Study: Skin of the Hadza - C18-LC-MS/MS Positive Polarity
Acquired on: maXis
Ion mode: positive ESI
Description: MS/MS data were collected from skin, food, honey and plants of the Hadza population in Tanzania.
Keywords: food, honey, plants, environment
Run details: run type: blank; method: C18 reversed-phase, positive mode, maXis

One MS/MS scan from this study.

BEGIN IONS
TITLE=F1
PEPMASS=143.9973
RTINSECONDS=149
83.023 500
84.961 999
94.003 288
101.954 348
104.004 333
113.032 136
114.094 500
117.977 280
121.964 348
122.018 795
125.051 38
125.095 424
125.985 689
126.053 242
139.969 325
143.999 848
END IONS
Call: Reads as inorganic or metal-containing ion. This scan alone may not settle the call.
